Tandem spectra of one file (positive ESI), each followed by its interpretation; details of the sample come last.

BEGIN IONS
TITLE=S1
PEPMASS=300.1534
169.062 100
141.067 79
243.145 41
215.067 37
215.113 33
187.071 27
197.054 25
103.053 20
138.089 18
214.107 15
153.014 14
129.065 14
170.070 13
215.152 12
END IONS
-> Low-mass fragments fit 129.065 C5H9N2O2+. No formula scored well. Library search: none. Retention time: 385 s.

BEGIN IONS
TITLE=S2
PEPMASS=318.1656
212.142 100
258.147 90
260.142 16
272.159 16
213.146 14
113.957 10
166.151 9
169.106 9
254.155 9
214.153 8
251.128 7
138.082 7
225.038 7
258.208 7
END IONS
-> Ion formula probably C13H24N3O6+. Retention time: 387 s.

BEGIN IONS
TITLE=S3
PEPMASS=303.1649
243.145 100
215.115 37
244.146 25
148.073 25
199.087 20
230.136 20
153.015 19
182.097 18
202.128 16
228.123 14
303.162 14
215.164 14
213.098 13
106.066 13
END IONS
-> Low-mass fragments fit 106.066 C7H8N+. No formula scored well. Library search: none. Retention time: 389 s.

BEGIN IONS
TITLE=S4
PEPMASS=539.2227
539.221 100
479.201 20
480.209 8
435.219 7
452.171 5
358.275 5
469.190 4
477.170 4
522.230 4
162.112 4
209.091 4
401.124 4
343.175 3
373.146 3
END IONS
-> The ion is C28H36NaO9+. Another ion of the same compound would help confirm this. Retention time: 390 s.

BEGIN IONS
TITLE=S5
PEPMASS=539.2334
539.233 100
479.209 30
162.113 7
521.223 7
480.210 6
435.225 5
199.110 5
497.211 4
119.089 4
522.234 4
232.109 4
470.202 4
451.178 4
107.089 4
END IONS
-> Neutral losses: H2O to 521.223, C2H4O2 to 479.209. No formula scored well. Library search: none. Retention time: 391 s.

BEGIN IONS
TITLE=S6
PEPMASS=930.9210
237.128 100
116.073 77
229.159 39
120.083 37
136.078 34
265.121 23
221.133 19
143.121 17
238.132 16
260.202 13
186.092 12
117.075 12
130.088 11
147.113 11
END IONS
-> No formula scored well. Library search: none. Retention time: 393 s.

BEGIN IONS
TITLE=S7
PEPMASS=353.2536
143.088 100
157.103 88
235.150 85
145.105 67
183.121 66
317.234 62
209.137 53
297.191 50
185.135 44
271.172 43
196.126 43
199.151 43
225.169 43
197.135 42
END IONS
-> Neutral losses: C4H8 to 297.191. No formula scored well. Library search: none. Retention time: 393 s.

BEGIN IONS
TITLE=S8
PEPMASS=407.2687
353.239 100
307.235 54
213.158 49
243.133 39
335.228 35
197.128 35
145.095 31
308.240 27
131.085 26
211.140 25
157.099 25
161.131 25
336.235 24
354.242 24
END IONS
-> Low-mass fragments fit 145.095 C6H13N2O2+, 131.085 C10H11+. No formula scored well. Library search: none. Retention time: 396 s.

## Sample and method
Organism: Homo sapiens
Mass spectrometer: maXis
Preparation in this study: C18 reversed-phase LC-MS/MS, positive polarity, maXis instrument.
Sample: clinical group: inflammatory bowel disease; method: C18 LC-MS/MS, positive mode, maXis; material: stool
Study: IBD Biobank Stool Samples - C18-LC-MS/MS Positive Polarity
